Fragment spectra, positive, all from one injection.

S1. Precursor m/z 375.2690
strong (>30%): 81.0709 [C6H9+] 91.0553 [C7H7+] 93.0708 [C7H9+] 95.0501 [C6H7O+] 95.0864 [C7H11+] 105.0706 [C8H9+] 107.0863 [C8H11+] 109.1020 [C8H13+] 119.0862 [C9H11+] 121.1018 [C9H13+] 131.0861 [C10H11+] 133.1018 [C10H13+] 143.0862 [C11H11+] 145.1017 [C11H13+] 157.1019 [C12H13+] 159.1174 [C12H15+] 375.2696 [C27H35O+ (precursor)]
medium (5-30%): 147.1175 [C11H15+]
-> Ion formula probably C27H35O+.
Ranked candidates: 3-hydroxy-10'-apo-alpha-carotenal, CC(C=CC=O)=CC=CC=C(C)C=CC=C(C)C=CC1C(C)=CC(O)CC1(C)C as [M+H-H2O]+ 13%; CC(C=CC=O)=CC=CC=C(C)C=CC=C(C)C=CC1C(C)=CC=CC1(C)C as [M+H]+ (in silico) 9%; something else 78%

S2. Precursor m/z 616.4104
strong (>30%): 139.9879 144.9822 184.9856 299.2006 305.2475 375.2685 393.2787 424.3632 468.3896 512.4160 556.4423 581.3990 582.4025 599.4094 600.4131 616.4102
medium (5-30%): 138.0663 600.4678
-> Fragments with one fitting formula: 138.0663 C6H8N3O+.

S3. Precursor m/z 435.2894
strong (>30%): 93.0710 [C7H9+] 95.0869 [C7H11+] 96.8639 105.0711 [C8H9+] 109.0659 [C7H9O+] 119.0861 [C9H11+] 121.1025 [C9H13+] 143.0860 [C11H11+] 145.1026 [C11H13+] 167.1078 [C10H15O2+] 435.2923 [C29H39O3+ (precursor)]
medium (5-30%): 131.0865 [C10H11+] 149.0966 [C10H13O+] 157.1021 [C12H13+] 159.0823 [C11H11O+] 159.1178 [C12H15+] 189.1289 [C13H17O+] 197.1344 [C15H17+]
-> Ion formula probably C29H39O3+.

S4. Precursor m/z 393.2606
strong (>30%): 67.0552 [C5H7+] 81.0707 [C6H9+] 95.0863 [C7H11+] 109.1017 [C8H13+] 123.1172 [C9H15+] 393.2641 [C21H38NaO5+ (precursor)]
medium (5-30%): 69.0710 [C5H9+] 93.0708 [C7H9+] 96.8609 105.0705 [C8H9+] 107.0863 [C8H11+] 115.0396 [C5H7O3+] 121.1017 [C9H13+] 135.1173 [C10H15+] 137.1329 [C10H17+] 155.0110 243.2110 261.2224 [C18H29O+]
-> Likely formula C21H38O5 ([M+Na]+, ion C21H38NaO5+).

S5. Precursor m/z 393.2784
strong (>30%): 81.0708 [C6H9+] 93.0707 [C7H9+] 95.0500 [C6H7O+] 95.0864 [C7H11+] 96.8612 105.0707 [C8H9+] 107.0864 [C8H11+] 109.1020 [C8H13+] 119.0862 [C9H11+] 121.1019 [C9H13+] 131.0861 [C10H11+] 133.1017 [C10H13+] 143.0861 [C11H11+] 145.1017 [C11H13+] 157.1018 [C12H13+] 159.1174 [C12H15+] 171.1175 [C13H15+] 393.2800 [C27H37O2+ (precursor)]
-> Likely formula C27H36O2 ([M+H]+, ion C27H37O2+). Likely class: Prenol lipids.
Ranked candidates for C27H36O2 [M+H]+: 3-hydroxy-10'-apo-alpha-carotenal, CC(C=CC=O)=CC=CC=C(C)C=CC=C(C)C=CC1C(C)=CC(O)CC1(C)C 37%; something else 63%

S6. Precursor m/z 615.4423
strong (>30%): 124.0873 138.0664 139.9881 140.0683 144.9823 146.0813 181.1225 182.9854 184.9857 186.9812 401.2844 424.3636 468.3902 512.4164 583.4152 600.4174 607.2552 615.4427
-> Fragments with one fitting formula: 146.0813 C6H12NO3+, 138.0664 C6H8N3O+, 124.0873 C6H10N3+.

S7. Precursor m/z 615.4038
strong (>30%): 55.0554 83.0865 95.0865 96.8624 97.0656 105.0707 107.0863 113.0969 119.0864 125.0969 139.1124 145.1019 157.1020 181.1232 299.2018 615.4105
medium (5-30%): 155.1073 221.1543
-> Fragments with one fitting formula: 157.1020 C12H13+, 145.1019 C11H13+, 125.0969 C8H13O+, 119.0864 C9H11+, 113.0969 C7H13O+, 107.0863 C8H11+, 105.0707 C8H9+, 97.0656 C6H9O+, 95.0865 C7H11+, 83.0865 C6H11+, 55.0554 C4H7+.

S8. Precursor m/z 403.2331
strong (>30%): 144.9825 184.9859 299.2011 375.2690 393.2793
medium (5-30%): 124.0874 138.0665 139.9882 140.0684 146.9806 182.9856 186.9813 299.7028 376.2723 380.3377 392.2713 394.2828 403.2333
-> Fragments with one fitting formula: 138.0665 C6H8N3O+, 124.0874 C6H10N3+.

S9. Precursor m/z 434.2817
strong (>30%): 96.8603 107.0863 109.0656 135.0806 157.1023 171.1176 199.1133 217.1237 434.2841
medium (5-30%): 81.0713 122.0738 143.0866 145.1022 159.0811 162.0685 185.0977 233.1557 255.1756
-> Ranked ion formulas (unconfirmed): C27H36N3O2+ (91% of fragment height). Fragments with one fitting formula: 171.1176 C13H15+, 157.1023 C12H13+, 145.1022 C11H13+, 143.0866 C11H11+, 109.0656 C7H9O+, 107.0863 C8H11+.

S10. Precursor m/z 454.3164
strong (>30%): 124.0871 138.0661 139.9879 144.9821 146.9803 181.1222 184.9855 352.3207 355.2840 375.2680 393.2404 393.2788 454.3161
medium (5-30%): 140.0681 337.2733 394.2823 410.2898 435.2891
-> Fragments with one fitting formula: 138.0661 C6H8N3O+, 124.0871 C6H10N3+.

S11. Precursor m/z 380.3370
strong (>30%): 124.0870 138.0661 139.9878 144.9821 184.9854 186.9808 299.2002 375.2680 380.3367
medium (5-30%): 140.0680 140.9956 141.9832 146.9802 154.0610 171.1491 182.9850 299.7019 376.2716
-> Fragments with one fitting formula: 138.0661 C6H8N3O+, 124.0870 C6H10N3+.

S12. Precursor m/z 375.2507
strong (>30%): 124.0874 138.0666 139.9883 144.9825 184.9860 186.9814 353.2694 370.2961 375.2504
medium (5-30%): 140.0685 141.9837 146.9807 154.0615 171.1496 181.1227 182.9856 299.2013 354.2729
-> Ion formula C21H36NaO4+; adduct and structure open. Another ion of the same compound would help confirm this. Much of the strong signal is not assigned to this ion.

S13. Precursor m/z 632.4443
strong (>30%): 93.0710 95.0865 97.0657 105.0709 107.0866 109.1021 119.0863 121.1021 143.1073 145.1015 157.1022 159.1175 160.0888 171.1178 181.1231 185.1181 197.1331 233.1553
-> Ranked ion formulas (unconfirmed): C37H63NO5P+ (100% of fragment height). Fragments with one fitting formula: 171.1178 C13H15+, 159.1175 C12H15+, 157.1022 C12H13+, 145.1015 C11H13+, 121.1021 C9H13+, 119.0863 C9H11+, 109.1021 C8H13+, 107.0866 C8H11+, 105.0709 C8H9+, 97.0657 C6H9O+, 95.0865 C7H11+, 93.0710 C7H9+.

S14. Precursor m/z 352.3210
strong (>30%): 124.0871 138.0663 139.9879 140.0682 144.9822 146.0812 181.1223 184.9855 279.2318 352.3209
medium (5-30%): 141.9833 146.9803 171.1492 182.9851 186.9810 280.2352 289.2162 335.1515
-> Ion formula C22H42NO2+; adduct and structure open. A better scan would help confirm this. Much of the strong signal is not assigned to this ion.

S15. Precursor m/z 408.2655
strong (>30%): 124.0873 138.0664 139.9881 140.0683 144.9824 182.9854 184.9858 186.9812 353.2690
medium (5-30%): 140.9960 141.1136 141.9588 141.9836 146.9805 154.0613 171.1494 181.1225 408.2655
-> Fragments with one fitting formula: 154.0613 C6H8N3O2+, 141.1136 C6H13N4+, 138.0664 C6H8N3O+, 124.0873 C6H10N3+.

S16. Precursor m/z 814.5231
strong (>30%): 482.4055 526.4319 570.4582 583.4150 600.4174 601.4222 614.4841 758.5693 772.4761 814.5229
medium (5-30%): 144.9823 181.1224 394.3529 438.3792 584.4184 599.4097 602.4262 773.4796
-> Not annotated.

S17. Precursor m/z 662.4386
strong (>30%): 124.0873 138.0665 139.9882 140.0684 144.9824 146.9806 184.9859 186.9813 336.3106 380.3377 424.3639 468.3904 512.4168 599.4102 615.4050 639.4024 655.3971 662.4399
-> Fragments with one fitting formula: 138.0665 C6H8N3O+, 124.0873 C6H10N3+.

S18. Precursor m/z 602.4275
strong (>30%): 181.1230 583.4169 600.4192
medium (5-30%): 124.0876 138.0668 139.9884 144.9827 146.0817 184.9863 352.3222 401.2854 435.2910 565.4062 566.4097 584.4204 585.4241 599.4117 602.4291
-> Fragments with one fitting formula: 146.0817 C6H12NO3+, 138.0668 C6H8N3O+, 124.0876 C6H10N3+.

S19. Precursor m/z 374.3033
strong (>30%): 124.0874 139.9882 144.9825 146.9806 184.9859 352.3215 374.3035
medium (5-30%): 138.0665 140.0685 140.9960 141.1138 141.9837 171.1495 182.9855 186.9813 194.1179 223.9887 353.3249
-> Ion formula C22H41NNaO2+; adduct and structure open. Another ion of the same compound would help confirm this. Much of the strong signal is not assigned to this ion.

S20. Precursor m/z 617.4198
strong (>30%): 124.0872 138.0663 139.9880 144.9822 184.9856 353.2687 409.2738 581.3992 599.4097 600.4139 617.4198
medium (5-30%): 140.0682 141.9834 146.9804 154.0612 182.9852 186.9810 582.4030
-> Fragments with one fitting formula: 154.0612 C6H8N3O2+, 138.0663 C6H8N3O+, 124.0872 C6H10N3+.

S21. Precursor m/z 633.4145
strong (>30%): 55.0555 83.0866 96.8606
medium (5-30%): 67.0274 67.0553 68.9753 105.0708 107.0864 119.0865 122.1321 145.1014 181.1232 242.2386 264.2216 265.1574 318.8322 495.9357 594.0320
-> Ion formula probably C40H57O6+. Much of the strong signal is not assigned to this ion.

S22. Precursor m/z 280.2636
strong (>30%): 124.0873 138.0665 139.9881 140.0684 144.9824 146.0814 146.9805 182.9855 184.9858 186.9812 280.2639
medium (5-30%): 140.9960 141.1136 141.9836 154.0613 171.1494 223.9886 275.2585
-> No annotation.

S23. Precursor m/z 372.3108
strong (>30%): 95.0864 [C7H11+] 96.8618 245.2280 [C18H29+] 263.2384 [C18H31O+] 277.7732 337.2759 [C21H37O3+ (loss of H2O + NH3)]
medium (5-30%): 66.0045 97.9412
-> Likely the lipid MG 18:2 (C21H38O4, [M+NH4]+).

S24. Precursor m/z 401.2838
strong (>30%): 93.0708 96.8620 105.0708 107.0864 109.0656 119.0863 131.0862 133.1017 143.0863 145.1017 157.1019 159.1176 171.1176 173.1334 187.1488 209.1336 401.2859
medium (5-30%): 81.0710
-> Ranked ion formulas (unconfirmed): C29H37O+ (95% of fragment height). Assuming C29H37O+: fragments: 209.1336 C16H17+, 187.1488 C14H19+, 173.1334 C13H17+, 171.1176 C13H15+, 159.1176 C12H15+, 157.1019 C12H13+, 145.1017 C11H13+, 143.0863 C11H11+, 133.1017 C10H13+, 131.0862 C10H11+, 119.0863 C9H11+, 109.0656 C7H9O+, 107.0864 C8H11+, 105.0708 C8H9+, 93.0708 C7H9+, 81.0710 C6H9+.

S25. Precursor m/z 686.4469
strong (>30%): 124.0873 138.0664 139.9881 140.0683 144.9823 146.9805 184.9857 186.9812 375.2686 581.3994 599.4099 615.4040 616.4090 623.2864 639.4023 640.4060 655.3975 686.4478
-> Fragments with one fitting formula: 138.0664 C6H8N3O+, 124.0873 C6H10N3+.
